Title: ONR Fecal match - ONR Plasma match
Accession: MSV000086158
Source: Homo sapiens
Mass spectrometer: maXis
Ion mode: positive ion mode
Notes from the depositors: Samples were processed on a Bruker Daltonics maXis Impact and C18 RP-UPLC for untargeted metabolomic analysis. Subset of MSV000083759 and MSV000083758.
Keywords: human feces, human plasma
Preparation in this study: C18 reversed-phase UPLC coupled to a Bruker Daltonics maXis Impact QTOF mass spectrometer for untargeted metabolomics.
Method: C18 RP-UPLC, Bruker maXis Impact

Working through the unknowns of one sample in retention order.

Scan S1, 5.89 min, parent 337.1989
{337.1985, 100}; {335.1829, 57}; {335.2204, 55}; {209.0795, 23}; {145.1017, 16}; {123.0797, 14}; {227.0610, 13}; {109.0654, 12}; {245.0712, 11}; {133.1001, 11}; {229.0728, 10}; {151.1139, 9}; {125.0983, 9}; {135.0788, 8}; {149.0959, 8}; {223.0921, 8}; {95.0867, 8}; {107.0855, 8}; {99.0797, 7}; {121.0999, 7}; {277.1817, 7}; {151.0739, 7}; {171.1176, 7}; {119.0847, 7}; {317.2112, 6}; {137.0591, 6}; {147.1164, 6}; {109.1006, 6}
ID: Tentative composition C17H30NaO5+.

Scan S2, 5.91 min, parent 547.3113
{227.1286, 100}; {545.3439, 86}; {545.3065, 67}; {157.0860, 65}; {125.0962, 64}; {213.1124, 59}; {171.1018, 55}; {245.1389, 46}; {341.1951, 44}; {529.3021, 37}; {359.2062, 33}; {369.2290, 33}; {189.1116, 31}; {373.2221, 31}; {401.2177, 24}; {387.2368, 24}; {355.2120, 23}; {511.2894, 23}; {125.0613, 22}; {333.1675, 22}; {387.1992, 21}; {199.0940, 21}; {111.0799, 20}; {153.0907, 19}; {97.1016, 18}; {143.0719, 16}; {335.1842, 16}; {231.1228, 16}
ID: Mass differences fit H2O to 529.3021. By mass alone: 171.1018 C9H15O3+, 157.0860 C8H13O3+, 97.1016 C7H13+.

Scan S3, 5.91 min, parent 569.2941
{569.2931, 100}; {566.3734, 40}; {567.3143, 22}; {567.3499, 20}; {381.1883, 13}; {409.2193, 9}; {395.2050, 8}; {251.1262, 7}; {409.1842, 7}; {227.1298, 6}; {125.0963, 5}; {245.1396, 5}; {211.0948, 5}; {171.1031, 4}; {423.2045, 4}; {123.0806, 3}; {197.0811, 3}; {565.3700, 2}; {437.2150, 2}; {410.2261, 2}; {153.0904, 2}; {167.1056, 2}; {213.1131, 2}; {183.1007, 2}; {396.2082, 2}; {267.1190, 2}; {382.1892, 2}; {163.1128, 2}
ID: By mass alone: 123.0806 C8H11O+.
